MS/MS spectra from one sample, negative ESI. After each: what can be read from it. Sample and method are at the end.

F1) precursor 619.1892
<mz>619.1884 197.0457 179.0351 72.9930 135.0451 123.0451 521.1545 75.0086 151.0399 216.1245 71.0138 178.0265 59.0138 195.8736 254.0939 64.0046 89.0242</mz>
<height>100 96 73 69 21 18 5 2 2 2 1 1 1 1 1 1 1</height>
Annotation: Ion formula probably C26H35O17-. Energy setting: 27.5.
Fragment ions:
  m/z 72.9930 C2HO3-
  m/z 123.0451 C7H7O2-
  m/z 135.0451 C8H7O2-
  m/z 179.0351 C9H7O4-
  m/z 197.0457 C9H9O5-
  m/z 619.1884 precursor

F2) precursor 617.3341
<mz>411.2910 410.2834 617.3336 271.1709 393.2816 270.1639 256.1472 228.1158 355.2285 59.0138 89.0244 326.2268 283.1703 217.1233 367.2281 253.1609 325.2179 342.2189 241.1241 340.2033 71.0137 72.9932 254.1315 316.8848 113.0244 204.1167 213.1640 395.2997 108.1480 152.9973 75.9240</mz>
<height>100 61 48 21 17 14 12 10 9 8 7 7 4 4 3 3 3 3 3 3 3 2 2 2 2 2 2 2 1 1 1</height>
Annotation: Ion C34H49O10-, likely [M-H]- of C34H50O10; structure open. Energy setting: 27.5.
Fragment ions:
  m/z 59.0138 C2H3O2-
  m/z 89.0244 C3H5O3-
  m/z 256.1472 C17H20O2-•
  m/z 270.1639 C18H22O2-•
  m/z 271.1709 C18H23O2-
  m/z 355.2285 C23H31O3-
  m/z 393.2816 C27H37O2-
  m/z 410.2834 C27H38O3-•
  m/z 411.2910 C27H39O3-
  m/z 617.3336 precursor

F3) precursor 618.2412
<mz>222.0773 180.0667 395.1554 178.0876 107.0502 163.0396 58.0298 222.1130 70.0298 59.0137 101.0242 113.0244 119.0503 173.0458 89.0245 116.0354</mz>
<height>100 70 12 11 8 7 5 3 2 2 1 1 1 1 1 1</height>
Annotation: Tentative formulas, best first: C27H40NO15-, score 0.82. Assuming C27H40NO15-: fragment formulas: 395.1554 C16H27O11-, 222.0773 C11H12NO4-, 180.0667 C9H10NO3-, 178.0876 C10H12NO2-, 163.0396 C9H7O3-, 107.0502 C7H7O-, 58.0298 C2H4NO-. Energy setting: 27.5.

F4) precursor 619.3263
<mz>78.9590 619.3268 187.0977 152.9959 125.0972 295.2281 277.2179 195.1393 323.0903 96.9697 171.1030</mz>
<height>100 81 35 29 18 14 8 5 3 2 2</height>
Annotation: Tentative formulas, best first: C30H52O11P-, score 0.58. The first would be C30H53O11P as [M-H]-. Assuming C30H52O11P-: main product ions: 295.2281 C18H31O3-, 277.2179 C18H29O2-, 195.1393 C12H19O2-, 187.0977 C9H15O4-, 152.9959 C3H6O5P-, 125.0972 C8H13O-, 78.9590 O3P-. Energy setting: 27.5.

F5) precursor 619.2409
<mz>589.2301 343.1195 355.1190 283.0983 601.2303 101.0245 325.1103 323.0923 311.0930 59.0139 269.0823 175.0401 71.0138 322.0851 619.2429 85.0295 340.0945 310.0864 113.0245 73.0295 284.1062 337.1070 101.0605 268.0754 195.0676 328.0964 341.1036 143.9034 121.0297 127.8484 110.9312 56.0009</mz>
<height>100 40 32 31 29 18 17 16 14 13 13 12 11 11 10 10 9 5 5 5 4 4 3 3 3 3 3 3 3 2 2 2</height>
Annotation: Tentative formulas, best first: C29H36FN4O10-, score 0.68; C32H35N4O9-, score 0.23. The first would be C29H37FN4O10 as [M-H]-. Assuming C29H36FN4O10-: fragments: 601.2303 C29H34FN4O9-, 589.2301 C28H34FN4O9-, 323.0923 C19H15O5-, 322.0851 C14H13FN3O5-, 175.0401 C10H7O3-, 113.0245 C5H5O3-, 101.0245 C4H5O3-, 85.0295 C4H5O2-, 73.0295 C3H5O2-, 71.0138 C3H3O2-, 59.0139 C2H3O2-. Mass differences fit H2O to 601.2303, CH2O to 589.2301. Energy setting: 27.5.

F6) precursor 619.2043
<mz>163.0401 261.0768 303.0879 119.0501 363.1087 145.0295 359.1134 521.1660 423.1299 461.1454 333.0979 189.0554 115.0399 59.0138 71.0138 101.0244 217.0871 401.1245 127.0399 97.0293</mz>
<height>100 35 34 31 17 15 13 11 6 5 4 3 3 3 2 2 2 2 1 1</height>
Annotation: Ion C30H35O14-, likely [M-H]- of C30H36O14; structure open. Class: Saccharolipids. Energy setting: 27.5.
Fragment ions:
  m/z 119.0501 C8H7O-
  m/z 145.0295 C9H5O2-
  m/z 163.0401 C9H7O3-
  m/z 261.0768 C14H13O5-
  m/z 303.0879 C16H15O6-
  m/z 333.0979 C17H17O7-
  m/z 359.1134 C19H19O7-
  m/z 363.1087 C18H19O8-
  m/z 423.1299 C20H23O10- (loss of C10H12O4)
  m/z 461.1454 C23H25O10- (loss of C7H10O4)
  m/z 521.1660 C25H29O12- (loss of C5H6O2)

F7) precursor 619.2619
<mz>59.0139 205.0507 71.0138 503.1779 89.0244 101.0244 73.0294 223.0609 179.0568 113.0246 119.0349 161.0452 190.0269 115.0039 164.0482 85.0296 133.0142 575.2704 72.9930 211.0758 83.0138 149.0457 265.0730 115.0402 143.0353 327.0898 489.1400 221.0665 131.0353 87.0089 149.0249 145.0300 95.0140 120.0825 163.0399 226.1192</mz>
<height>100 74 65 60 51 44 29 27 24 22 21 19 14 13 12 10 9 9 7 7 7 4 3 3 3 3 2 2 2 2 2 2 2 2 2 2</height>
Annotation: Ion C28H43O15-, likely [M-H]- of C28H44O15; structure open. Energy setting: 27.5.
Fragment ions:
  m/z 59.0139 C2H3O2-
  m/z 71.0138 C3H3O2-
  m/z 72.9930 C2HO3-
  m/z 73.0294 C3H5O2-
  m/z 83.0138 C4H3O2-
  m/z 85.0296 C4H5O2-
  m/z 89.0244 C3H5O3-
  m/z 101.0244 C4H5O3-
  m/z 113.0246 C5H5O3-
  m/z 115.0039 C4H3O4-
  m/z 119.0349 C4H7O4-
  m/z 133.0142 C4H5O5-
  m/z 161.0452 C6H9O5-
  m/z 164.0482 C9H8O3-•
  m/z 179.0568 C6H11O6-
  m/z 190.0269 C10H6O4-•
  m/z 205.0507 C11H9O4-
  m/z 211.0758 C14H11O2-
  m/z 223.0609 C11H11O5-
  m/z 503.1779 C22H31O13- (loss of C6H12O2)
  m/z 575.2704 C27H43O13- (loss of CO2)

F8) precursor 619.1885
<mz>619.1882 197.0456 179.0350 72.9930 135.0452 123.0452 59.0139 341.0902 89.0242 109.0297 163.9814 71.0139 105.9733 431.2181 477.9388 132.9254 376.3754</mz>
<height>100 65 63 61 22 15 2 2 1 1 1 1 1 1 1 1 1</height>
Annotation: Ion formula probably C26H35O17-. Energy setting: 27.5.
Fragment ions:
  m/z 72.9930 C2HO3-
  m/z 123.0452 C7H7O2-
  m/z 135.0452 C8H7O2-
  m/z 179.0350 C9H7O4-
  m/z 197.0456 C9H9O5-
  m/z 619.1882 precursor

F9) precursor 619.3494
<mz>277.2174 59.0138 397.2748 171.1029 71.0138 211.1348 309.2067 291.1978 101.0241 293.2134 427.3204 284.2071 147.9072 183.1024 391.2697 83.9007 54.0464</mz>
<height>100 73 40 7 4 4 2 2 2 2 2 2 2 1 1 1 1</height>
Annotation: Ion C34H51O10-, likely [M+CH3COO]- of C32H48O8; structure open. Class: Fatty Acyls. Energy setting: 27.5.
Fragment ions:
  m/z 59.0138 C2H3O2-
  m/z 171.1029 C9H15O3-
  m/z 277.2174 C18H29O2-
  m/z 397.2748 C26H37O3-
Possible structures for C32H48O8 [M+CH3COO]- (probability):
  CCC=CCC=CCC=CCCCCCCCC(=O)OCCc1ccc(OC2OC(CO)C(O)C(O)C2O)cc1 (in silico): 15%
  none of these: 85%

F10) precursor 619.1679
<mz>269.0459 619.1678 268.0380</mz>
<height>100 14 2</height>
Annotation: Ion C29H31O15-, likely [M-H]- of C29H32O15; structure open. Class: Flavonoids. Energy setting: 27.5.
Fragment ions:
  m/z 269.0459 C15H9O5-
  m/z 619.1678 precursor
Possible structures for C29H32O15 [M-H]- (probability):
  Camellianin A, CC(=O)OCC1OC(Oc2cc(O)cc3oc(-c4ccc(O)cc4)cc(=O)c23)C(O)C(O)C1OC1OC(C)C(O)C(O)C1O: 37%
  CC(=O)OC1C(CO)OC(Oc2cc3c(c(O)c2C)C(=O)c2ccc(O)cc2C3=O)C(OC2OC(C)C(O)C(O)C2O)C1O: 11%
  CC(=O)OCC1OC(Oc2cc3c(c(O)c2C)C(=O)c2ccc(O)cc2C3=O)C(OC2OC(C)C(O)C(O)C2O)C(O)C1O: 5%
  CC(=O)OC1C(O)C(C)OC(OCC2OC(Oc3cc(O)c4c(=O)cc(-c5ccc(O)cc5)oc4c3)C(O)C(O)C2O)C1O: 3%
  none of these: 44%

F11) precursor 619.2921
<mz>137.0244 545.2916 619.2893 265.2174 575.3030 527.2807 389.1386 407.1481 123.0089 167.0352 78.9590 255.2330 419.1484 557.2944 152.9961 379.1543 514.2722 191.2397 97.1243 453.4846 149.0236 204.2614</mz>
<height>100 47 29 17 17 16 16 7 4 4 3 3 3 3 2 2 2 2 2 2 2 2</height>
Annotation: Tentative formulas, best first: C37H39N4O5-, score 0.11. Mass differences fit CO2 to 575.3030, C2H2O3 to 545.2916. Energy setting: 27.5.

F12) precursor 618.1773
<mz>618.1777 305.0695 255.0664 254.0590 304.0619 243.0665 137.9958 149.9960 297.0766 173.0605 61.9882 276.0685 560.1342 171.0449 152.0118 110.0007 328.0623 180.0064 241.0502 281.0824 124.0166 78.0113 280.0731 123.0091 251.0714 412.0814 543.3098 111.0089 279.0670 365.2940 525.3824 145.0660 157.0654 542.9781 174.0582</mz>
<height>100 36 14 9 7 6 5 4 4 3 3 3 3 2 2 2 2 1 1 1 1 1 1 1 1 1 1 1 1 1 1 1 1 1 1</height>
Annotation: Tentative formulas, best first: C36H28NO9-, score 0.19. Energy setting: 27.5.

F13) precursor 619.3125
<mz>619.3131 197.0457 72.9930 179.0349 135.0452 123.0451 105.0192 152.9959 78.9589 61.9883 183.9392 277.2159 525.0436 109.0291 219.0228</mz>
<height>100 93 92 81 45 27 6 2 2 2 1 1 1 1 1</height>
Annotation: Small ions: 123.0451 C7H7O2-, 105.0192 C3H5O4-, 72.9930 C2HO3-. Energy setting: 27.5.

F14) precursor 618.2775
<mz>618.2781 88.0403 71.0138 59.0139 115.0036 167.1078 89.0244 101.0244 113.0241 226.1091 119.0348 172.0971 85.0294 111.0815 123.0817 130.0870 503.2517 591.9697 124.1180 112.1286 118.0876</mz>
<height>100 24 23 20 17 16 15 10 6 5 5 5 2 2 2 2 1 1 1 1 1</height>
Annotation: Tentative formulas, best first: C28H44NO14-, score 0.89. Assuming C28H44NO14-: assigned ions: 503.2517 C24H39O11-, 226.1091 C11H16NO4-, 172.0971 C8H14NO3-, 167.1078 C10H15O2-, 130.0870 C6H12NO2-, 123.0817 C8H11O-, 119.0348 C4H7O4-, 118.0876 C5H12NO2-, 115.0036 C4H3O4-, 113.0241 C5H5O3-, 111.0815 C7H11O-, 101.0244 C4H5O3-, 89.0244 C3H5O3-, 88.0403 C3H6NO2-, 85.0294 C4H5O2-, 71.0138 C3H3O2-, 59.0139 C2H3O2-. Energy setting: 27.5.

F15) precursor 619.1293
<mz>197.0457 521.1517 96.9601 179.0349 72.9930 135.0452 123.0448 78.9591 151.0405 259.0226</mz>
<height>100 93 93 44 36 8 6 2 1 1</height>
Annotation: Mass differences fit H3PO4 to 521.1517. Small ions: 72.9930 C2HO3-. Energy setting: 27.5.

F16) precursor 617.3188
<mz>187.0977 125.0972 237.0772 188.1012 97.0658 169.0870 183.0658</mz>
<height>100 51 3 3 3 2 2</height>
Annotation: Tentative formulas, best first: C30H49O13-, score 0.85; C31H45N4O9-, score 0.12. Assuming C30H49O13-: assigned ions: 187.0977 C9H15O4-, 125.0972 C8H13O-. Energy setting: 27.5.

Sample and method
Source given for the study: Coptis chinensis
MS platform: Q Exactive
Study: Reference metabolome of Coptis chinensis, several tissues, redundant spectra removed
